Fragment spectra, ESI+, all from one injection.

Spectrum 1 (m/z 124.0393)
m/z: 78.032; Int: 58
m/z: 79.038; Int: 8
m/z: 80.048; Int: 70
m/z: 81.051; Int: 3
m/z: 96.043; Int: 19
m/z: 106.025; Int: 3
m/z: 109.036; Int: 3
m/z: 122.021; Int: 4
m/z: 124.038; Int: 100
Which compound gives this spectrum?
[M+H]+ of C6H5NO2, probably nicotinic acid, O=C(O)c1cccnc1. Class: Pyridines and derivatives. (p = 0.89). Observed at 0.3 min.
Candidates for C6H5NO2 [M+H]+, with the chance of each: nicotinic acid, O=C(O)c1cccnc1, p=89%; something else, p=11%
Fragment ions: 124.038 precursor; 96.043 C5H6NO+ (loss of CO); 80.048 C5H6N+ (loss of CO2); 78.032 C5H4N+ (loss of CH2O2)

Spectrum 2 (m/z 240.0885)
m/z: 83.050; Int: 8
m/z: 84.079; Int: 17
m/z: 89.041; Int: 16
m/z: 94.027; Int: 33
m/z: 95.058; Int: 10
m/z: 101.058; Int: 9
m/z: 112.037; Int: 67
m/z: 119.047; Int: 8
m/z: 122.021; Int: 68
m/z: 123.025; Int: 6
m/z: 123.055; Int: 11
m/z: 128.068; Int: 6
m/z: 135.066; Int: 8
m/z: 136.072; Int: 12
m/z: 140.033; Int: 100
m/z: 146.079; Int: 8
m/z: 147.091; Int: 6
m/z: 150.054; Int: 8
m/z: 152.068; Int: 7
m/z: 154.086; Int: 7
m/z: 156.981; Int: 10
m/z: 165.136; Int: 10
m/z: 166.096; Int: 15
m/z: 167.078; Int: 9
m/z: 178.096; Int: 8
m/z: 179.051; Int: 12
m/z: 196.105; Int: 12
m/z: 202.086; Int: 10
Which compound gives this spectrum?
Tentative composition C11H14NO5+. A better scan would help confirm this. (p = 0.84). Observed at 0.4 min.
Fragment ions: 154.086 C8H12NO2+ (loss of C3H2O3); 152.068 C8H10NO2+ (loss of C3H4O3); 150.054 C8H8NO2+ (loss of C3H6O3); 140.033 C6H6NO3+; 136.072 C8H10NO+; 128.068 C6H10NO2+; 122.021 C6H4NO2+; 119.047 C8H7O+; 112.037 C5H6NO2+; 101.058 C5H9O2+; 94.027 C5H4NO+; 84.079 C5H10N+; 83.050 C5H7O+

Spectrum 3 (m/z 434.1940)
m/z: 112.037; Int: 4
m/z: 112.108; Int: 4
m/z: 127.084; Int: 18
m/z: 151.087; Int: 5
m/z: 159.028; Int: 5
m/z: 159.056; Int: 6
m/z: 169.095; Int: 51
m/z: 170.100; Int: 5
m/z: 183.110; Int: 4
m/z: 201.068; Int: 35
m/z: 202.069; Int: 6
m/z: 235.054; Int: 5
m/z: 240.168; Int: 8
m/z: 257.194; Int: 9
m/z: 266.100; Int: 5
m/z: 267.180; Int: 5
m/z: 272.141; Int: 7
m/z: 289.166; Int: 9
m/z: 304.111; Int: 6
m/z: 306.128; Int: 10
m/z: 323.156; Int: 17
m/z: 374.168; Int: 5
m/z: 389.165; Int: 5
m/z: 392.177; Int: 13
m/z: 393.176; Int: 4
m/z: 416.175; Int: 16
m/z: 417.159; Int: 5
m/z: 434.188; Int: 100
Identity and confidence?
Ion C17H32N5O4S2+, likely [M+H]+ of C17H31N5O4S2; structure open. Class: Carboxylic acids and derivatives. (p = 0.83). Observed at 0.4 min.
Fragment ions: 434.188 precursor; 417.159 C17H29N4O4S2+ (loss of NH3); 416.175 C17H30N5O3S2+ (loss of H2O); 392.177 C15H30N5O3S2+ (loss of C2H2O); 389.165 C16H29N4O3S2+ (loss of CH3NO); 323.156 C12H27N4O2S2+; 306.128 C12H24N3O2S2+; 289.166 C12H25N4O2S+; 272.141 C12H22N3O2S+; 266.100 C14H20NS2+; 257.194 C12H25N4O2+; 240.168 C12H22N3O2+; 183.110 C9H15N2O2+; 169.095 C8H13N2O2+; 159.056 C6H11N2OS+; 127.084 C6H11N2O+; 112.037 C5H6NO2+

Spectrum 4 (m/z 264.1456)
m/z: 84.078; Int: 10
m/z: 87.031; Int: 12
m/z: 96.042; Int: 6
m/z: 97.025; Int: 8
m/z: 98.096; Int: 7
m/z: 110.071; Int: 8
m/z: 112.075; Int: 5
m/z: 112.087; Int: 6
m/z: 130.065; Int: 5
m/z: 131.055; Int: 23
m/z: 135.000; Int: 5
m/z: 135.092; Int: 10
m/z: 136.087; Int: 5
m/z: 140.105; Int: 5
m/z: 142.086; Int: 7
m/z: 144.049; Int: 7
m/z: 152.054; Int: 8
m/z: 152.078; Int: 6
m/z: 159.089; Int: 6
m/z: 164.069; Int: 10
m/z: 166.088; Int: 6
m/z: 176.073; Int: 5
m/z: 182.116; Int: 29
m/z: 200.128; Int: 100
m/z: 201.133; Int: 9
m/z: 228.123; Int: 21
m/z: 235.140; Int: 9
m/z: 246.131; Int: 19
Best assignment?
Tentative composition C11H22NO6+. A better scan would help confirm this. (p = 0.63). Observed at 0.4 min.
Fragment ions: 246.131 C11H20NO5+ (loss of H2O); 200.128 C10H18NO3+ (loss of CH2O2 + H2O); 182.116 C10H16NO2+ (loss of CH6O4); 164.069 C9H10NO2+; 152.054 C4H10NO5+; 142.086 C7H12NO2+; 140.105 C8H14NO+; 130.065 C9H8N+; 112.075 C6H10NO+; 98.096 C6H12N+; 96.042 C5H6NO+; 84.078 C5H10N+

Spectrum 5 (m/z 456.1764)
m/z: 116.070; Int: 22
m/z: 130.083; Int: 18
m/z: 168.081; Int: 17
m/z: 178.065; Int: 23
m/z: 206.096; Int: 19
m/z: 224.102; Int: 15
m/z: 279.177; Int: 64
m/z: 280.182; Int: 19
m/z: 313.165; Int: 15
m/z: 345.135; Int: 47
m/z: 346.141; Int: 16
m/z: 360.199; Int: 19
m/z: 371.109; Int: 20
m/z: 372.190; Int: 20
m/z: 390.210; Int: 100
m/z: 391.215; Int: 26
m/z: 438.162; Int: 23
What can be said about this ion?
Tentative composition C17H31N5NaO4S2+. This ion alone may not settle the call. (p = 0.66). Observed at 0.5 min.
Fragment ions: 390.210 C17H29N5NaO4+ (loss of H2S2); 371.109 C16H23N2O4S2+ (loss of CH8N3Na); 116.070 C5H10NO2+

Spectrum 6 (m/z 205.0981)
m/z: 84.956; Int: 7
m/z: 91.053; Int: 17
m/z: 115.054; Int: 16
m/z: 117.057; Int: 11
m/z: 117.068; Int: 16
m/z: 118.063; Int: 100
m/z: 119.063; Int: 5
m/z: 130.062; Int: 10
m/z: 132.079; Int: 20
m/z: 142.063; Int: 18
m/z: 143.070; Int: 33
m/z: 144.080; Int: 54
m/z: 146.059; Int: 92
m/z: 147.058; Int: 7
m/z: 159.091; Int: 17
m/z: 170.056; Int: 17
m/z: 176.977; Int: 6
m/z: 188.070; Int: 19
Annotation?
[M+H]+ of C11H12N2O2, probably Tryptophan, NC(Cc1c[nH]c2ccccc12)C(=O)O. Class: Indoles and derivatives. (p = 0.71). Observed at 0.9 min.
Candidates for C11H12N2O2 [M+H]+, with the chance of each: Tryptophan, NC(Cc1c[nH]c2ccccc12)C(=O)O, p=71%; something else, p=29%
Fragment ions: 188.070 C11H10NO2+ (loss of NH3); 170.056 C11H8NO+ (loss of H2O + NH3); 159.091 C10H11N2+ tryptophan immonium; 146.059 C9H8NO+ (loss of C2H5NO); 144.080 C10H10N+ (loss of CH3NO2); 142.063 C10H8N+ (loss of CH5NO2); 132.079 C9H10N+ from *Cc1c[nH]c2ccccc12; 130.062 C9H8N+ indolylmethyl (quinolinium); 118.063 C8H8N+ from *c1c[nH]c2ccccc12; 117.068 C9H9+ (loss of C2H4N2O2); 115.054 C9H7+ (loss of C2H6N2O2); 91.053 C7H7+

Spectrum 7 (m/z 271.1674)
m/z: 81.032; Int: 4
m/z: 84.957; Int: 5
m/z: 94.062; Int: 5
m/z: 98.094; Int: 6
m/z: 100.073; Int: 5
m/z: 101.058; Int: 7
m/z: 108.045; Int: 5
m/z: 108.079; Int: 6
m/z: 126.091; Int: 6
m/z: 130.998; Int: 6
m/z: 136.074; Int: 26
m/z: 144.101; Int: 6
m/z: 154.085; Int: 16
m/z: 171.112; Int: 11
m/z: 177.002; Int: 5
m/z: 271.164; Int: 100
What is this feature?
Tentative composition C13H23N2O4+. A better scan would help confirm this. (p = 0.85). Observed at 2.0 min.
Fragment ions: 271.164 precursor; 171.112 C8H15N2O2+; 154.085 C8H12NO2+; 144.101 C7H14NO2+; 136.074 C8H10NO+; 126.091 C7H12NO+; 108.079 C7H10N+; 108.045 C6H6NO+; 101.058 C5H9O2+; 100.073 C5H10NO+; 98.094 C6H12N+; 81.032 C5H5O+

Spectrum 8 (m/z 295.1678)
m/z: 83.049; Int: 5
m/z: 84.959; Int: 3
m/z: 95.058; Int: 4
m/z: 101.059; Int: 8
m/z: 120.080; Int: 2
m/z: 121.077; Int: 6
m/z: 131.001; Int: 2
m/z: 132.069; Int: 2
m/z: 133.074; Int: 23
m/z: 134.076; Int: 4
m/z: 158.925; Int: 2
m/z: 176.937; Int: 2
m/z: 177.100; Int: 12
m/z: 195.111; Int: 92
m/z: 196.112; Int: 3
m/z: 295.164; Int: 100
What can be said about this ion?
Tentative composition C15H23N2O4+. (p = 0.61). Observed at 2.3 min.
Fragment ions: 295.164 precursor; 195.111 C10H15N2O2+; 177.100 C10H13N2O+; 133.074 C8H9N2+; 101.059 C5H9O2+; 95.058 C5H7N2+; 83.049 C5H7O+

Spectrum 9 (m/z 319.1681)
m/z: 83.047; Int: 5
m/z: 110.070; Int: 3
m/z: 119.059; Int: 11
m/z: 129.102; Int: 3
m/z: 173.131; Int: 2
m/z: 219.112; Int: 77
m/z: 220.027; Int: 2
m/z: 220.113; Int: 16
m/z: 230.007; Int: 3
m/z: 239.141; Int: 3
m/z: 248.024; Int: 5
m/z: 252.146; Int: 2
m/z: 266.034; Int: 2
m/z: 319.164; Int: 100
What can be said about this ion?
Tentative composition C17H23N2O4+. A better scan would help confirm this. (p = 0.71). Observed at 2.6 min.
Fragment ions: 319.164 precursor; 219.112 C12H15N2O2+; 119.059 C7H7N2+; 83.047 C5H7O+

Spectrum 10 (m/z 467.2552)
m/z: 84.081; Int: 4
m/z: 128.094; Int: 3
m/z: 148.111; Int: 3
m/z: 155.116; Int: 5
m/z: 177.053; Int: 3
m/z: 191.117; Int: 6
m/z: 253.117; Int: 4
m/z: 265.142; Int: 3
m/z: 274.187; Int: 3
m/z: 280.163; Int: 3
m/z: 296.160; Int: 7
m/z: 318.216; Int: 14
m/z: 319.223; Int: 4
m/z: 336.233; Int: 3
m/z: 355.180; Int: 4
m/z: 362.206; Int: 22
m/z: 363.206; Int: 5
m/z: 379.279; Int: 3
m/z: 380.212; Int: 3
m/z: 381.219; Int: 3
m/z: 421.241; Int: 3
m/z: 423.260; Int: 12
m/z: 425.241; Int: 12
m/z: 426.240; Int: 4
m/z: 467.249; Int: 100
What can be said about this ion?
Tentative composition C22H35N4O7+. A better scan would help confirm this. (p = 0.71). Observed at 2.6 min.
Candidates for C22H34N4O7 [M+H]+, with the chance of each: CC(=O)NC(CCCCN=c1ccn(CCCCC(NC(C)=O)C(=O)O)c(C)c1O)C(=O)O, p=19%; something else, p=81%
Fragment ions: 467.249 precursor; 421.241 C21H33N4O5+ (loss of CH2O2); 380.212 C19H30N3O5+ (loss of C3H5NO2); 363.206 C16H31N2O7+; 362.206 C19H28N3O4+; 355.180 C17H27N2O6+; 319.223 C20H31O3+; 318.216 C18H28N3O2+; 274.187 C16H24N3O+; 265.142 C15H21O4+; 191.117 C11H15N2O+; 177.053 C10H9O3+; 155.116 C8H15N2O+; 148.111 C10H14N+; 84.081 C5H10N+

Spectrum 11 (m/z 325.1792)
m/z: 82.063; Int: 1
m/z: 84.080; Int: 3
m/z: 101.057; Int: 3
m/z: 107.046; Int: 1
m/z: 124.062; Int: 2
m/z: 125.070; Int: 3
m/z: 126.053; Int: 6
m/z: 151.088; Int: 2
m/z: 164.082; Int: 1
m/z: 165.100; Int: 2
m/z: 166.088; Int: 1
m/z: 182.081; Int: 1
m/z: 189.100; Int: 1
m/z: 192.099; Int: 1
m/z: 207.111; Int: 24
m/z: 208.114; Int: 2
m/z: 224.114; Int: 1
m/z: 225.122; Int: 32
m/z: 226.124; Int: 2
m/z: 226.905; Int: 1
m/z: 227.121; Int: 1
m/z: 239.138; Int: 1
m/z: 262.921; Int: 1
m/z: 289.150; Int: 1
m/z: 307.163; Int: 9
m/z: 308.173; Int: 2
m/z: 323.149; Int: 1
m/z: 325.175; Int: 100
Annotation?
Ion C16H25N2O5+, likely [M+H]+ of C16H24N2O5; structure open. A better scan would help confirm this. (p = 0.71). Observed at 2.7 min.
Fragment ions: 325.175 precursor; 307.163 C16H23N2O4+ (loss of H2O); 225.122 C11H17N2O3+; 207.111 C11H15N2O2+; 165.100 C9H13N2O+; 126.053 C6H8NO2+; 125.070 C6H9N2O+; 101.057 C5H9O2+; 84.080 C5H10N+

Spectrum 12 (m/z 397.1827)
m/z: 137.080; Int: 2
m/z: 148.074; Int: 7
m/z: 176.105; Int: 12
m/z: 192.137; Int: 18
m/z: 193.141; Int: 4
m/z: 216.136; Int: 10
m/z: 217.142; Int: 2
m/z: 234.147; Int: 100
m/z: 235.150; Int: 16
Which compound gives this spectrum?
Tentative composition C19H29N2O5S+. (p = 0.56). Observed at 3.6 min.
Fragment ions: 216.136 C14H18NO+; 176.105 C11H14NO+; 148.074 C9H10NO+

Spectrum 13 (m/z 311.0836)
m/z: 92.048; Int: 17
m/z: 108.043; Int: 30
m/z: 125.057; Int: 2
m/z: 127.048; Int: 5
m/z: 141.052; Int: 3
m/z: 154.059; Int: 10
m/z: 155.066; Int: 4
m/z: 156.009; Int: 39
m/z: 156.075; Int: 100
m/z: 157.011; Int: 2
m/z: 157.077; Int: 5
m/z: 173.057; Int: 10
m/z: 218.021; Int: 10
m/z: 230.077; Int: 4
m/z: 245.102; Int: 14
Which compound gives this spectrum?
[M+H]+ of C12H14N4O4S, probably Sulfadimethoxine, COc1cc(NS(=O)(=O)c2ccc(N)cc2)nc(OC)n1. Class: Benzene and substituted derivatives. (p = 0.79). Observed at 3.9 min.
Candidates for C12H14N4O4S [M+H]+, with the chance of each: Sulfadimethoxine, COc1cc(NS(=O)(=O)c2ccc(N)cc2)nc(OC)n1, p=79%; sulphamoprine, COc1cc(OC)nc(NS(=O)(=O)c2ccc(N)cc2)n1, p=9%; Sulfadoxine, COc1ncnc(NS(=O)(=O)c2ccc(N)cc2)c1OC, p=5%; something else, p=7%
Fragment ions: 245.102 C12H13N4O2+ (loss of H2O2S); 218.021 C6H8N3O4S+ from *S(=O)(=O)Nc1cc(OC)nc(OC)n1; 156.075 C6H10N3O2+ from *Nc1cc(OC)nc(OC)n1; 156.009 C6H6NO2S+ from *S(=O)(=O)c1ccc(N)cc1; 154.059 C6H8N3O2+ from *Nc1cc(OC)nc(OC)n1; 127.048 C5H7N2O2+; 108.043 C6H6NO+; 92.048 C6H6N+ from *c1ccc(N)cc1

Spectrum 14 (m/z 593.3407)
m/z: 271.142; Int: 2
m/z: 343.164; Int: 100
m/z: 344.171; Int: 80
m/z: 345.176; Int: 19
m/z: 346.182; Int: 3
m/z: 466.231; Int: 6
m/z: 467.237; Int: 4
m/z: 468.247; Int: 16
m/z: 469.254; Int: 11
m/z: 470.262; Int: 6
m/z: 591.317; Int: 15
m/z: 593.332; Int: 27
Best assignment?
Ion C33H45N4O6+, likely [M+H]+ of C33H44N4O6; structure open. Class: Tetrapyrroles and derivatives. (p = 0.88). Observed at 4.2 min.
Candidates for C33H44N4O6 [M+H]+, with the chance of each: CCC1=C(C)C(=O)NC1CC1=NC(=Cc2[nH]c(CC3NC(=O)C(CC)C3C)c(C)c2CCC(=O)O)C(CCC(=O)O)=C1C (in silico), p=12%; CCC=C(C)C(Cc1[nH]c(C=C2N=C(CC3NC(=O)C(C)=C3CC)C(C)=C2CCC(=O)O)c(CCC(=O)O)c1C)NC=O, p=4%; something else, p=84%
Fragment ions: 593.332 precursor; 469.254 C28H37O6+; 467.237 C28H35O6+; 344.171 C22H22N3O+

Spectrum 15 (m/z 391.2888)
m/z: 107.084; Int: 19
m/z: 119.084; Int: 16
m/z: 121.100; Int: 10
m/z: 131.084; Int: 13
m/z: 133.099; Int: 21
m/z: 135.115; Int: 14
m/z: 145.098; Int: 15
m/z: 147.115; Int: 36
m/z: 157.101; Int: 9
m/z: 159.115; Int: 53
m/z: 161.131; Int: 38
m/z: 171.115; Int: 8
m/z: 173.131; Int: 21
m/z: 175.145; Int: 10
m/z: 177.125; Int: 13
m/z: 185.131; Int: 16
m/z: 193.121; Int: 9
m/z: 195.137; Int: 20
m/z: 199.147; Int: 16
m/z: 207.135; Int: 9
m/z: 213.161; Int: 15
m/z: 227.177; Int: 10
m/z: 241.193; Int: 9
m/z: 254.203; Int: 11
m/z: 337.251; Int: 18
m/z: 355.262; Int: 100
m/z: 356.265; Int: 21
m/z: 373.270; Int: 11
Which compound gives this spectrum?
Ion C24H39O4+, likely [M+H]+ of C24H38O4; structure open. Class: Steroids and steroid derivatives. (p = 0.81). Observed at 4.8 min.
Candidates, with the chance of each: CC(CCC(=O)O)C1CCC2C3CC(=O)C4CC(O)CCC4(C)C3CCC12C as [M+H]+, p=16%; 3beta,7beta-Dihydroxychol-5-en-24-oic Acid, CC(CCC(=O)O)C1CCC2C3C(O)C=C4CC(O)CCC4(C)C3CCC12C as [M+H]+, p=6%; Muricholic acid, CC(CCC(=O)O)C1CCC2C3C(O)C(O)C4CC(O)CCC4(C)C3CCC12C as [M+H-H2O]+, p=4%; 12alpha-hydroxy-3-oxo-5beta-cholan-24-oate, CC(CCC(=O)O)C1CCC2C3CCC4CC(=O)CCC4(C)C3CC(O)C12C as [M+H]+, p=4%; something else, p=70%
Fragment ions: 373.270 C24H37O3+ (loss of H2O); 355.262 C24H35O2+ (loss of 2 H2O); 337.251 C24H33O+ (loss of 3 H2O); 241.193 C18H25+; 227.177 C17H23+; 213.161 C16H21+; 207.135 C13H19O2+; 199.147 C15H19+; 195.137 C12H19O2+; 193.121 C12H17O2+; 185.131 C14H17+; 177.125 C12H17O+; 175.145 C13H19+; 173.131 C13H17+; 171.115 C13H15+; 161.131 C12H17+; 159.115 C12H15+; 157.101 C12H13+; 147.115 C11H15+; 145.098 C11H13+; 135.115 C10H15+; 133.099 C10H13+; 131.084 C10H11+; 121.100 C9H13+; 119.084 C9H11+; 107.084 C8H11+

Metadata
Source: Mus musculus
Instrument: maXis
Study design: Tyrosine hydroxylase (TH)-expressing gut-associated neurons in mice were chemogenetically activated with an excitatory DREADD and C21, compared with control virus mice. Fecal samples were collected before and during treatment, and cecal contents at the end, for untargeted metabolomics.
Treatment: activating DREADD virus with C21
Material: feces
Genotype: TH-Cre
Time: day 1 of C21
Keywords: mouse, enteric nervous system
